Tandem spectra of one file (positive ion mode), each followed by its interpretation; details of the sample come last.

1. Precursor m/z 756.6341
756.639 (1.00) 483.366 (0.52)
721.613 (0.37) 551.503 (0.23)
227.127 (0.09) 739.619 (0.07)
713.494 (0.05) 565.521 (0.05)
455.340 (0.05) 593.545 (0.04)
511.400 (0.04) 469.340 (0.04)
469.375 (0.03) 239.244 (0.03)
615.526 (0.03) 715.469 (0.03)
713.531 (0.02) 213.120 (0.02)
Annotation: Tentative composition C44H86NO8+. Estimated probability 0.71. Retention time: 7.5 min.
Peak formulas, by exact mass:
756.639: C44H86NO8+ precursor
593.545: C38H73O4+ loss of C6H13NO4
565.521: C36H69O4+ loss of C8H17NO4
551.503: C35H67O4+
511.400: C30H55O6+
483.366: C28H51O6+
227.127: C12H19O4+

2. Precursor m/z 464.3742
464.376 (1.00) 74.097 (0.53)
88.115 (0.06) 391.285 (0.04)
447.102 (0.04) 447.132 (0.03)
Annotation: Formula candidates: C28H50NO4+ 0.52. The first would be C28H49NO4 as [M+H]+. Under C28H50NO4+: main product ions: 391.285 C24H39O4+, 74.097 C4H12N+. Retention time: 7.8 min.

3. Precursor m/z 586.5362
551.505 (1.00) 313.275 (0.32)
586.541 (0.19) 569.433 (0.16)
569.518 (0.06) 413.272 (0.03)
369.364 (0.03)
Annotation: Formula candidates: C35H72NO5+ 0.21. Retention time: 8.0 min.

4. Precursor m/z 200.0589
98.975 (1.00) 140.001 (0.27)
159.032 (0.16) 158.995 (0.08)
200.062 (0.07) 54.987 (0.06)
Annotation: Reads as calcium adduct ion (CaC7H14NO3+). Estimated probability 0.58. Retention time: 8.2 min.

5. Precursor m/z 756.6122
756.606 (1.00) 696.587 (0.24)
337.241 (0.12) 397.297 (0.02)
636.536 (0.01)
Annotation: Formula candidates: C47H82NO6+ 0.48. Mass differences fit C2H4O2 to 696.587. Retention time: 9.3 min.

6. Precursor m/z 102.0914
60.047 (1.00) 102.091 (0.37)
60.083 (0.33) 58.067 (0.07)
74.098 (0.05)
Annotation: Tentative composition C5H12NO+. Retention time: 9.4 min.

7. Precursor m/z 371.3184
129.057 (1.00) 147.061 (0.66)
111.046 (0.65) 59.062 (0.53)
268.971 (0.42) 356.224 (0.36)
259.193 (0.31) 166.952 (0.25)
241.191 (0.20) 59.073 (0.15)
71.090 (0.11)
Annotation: Tentative composition C22H43O4+. The call may need more than this one scan. Retention time: 9.7 min.

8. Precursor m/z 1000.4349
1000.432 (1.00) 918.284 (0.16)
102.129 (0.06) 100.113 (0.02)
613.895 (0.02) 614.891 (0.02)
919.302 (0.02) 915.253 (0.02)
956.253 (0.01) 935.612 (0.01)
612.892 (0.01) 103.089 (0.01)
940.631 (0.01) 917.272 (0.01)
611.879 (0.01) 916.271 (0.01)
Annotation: Low-mass fragments fit 102.129 C6H16N+, 100.113 C6H14N+. Retention time: 10.4 min.

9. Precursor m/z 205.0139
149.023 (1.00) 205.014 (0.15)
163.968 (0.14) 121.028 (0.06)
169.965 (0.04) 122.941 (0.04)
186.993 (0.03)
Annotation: Likely formula C10H4O5 ([M+H]+, ion C10H5O5+). Estimated probability 0.74. Retention time: 11.4 min.
Candidates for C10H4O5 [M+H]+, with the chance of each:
c1ccc2c(c1)Oc1c3oc(c1O2)OO3 (0.12)
none of these (0.88)
Peak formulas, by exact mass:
205.014: C10H5O5+ precursor
149.023: C8H5O3+ loss of C2O2
121.028: C7H5O2+ loss of C3O3

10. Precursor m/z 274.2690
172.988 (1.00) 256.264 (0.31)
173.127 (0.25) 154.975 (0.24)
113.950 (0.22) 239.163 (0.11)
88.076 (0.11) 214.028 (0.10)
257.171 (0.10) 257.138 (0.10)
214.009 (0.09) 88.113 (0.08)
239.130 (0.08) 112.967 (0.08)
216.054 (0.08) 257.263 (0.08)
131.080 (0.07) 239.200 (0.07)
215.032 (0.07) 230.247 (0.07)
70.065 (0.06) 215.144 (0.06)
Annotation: Low-mass fragments fit 70.065 C4H8N+. Retention time: 12.2 min.

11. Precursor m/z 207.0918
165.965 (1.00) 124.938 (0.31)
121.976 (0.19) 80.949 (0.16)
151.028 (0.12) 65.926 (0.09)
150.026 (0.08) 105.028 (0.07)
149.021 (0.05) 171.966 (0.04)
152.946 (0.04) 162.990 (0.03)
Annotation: Reads as calcium adduct ion (CaC8H18NONa+). Estimated probability 0.67. Retention time: 12.2 min.

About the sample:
Material: lipid standards
Method: reversed-phase LC-MS QTOF positive mode
Run type: standard
Title: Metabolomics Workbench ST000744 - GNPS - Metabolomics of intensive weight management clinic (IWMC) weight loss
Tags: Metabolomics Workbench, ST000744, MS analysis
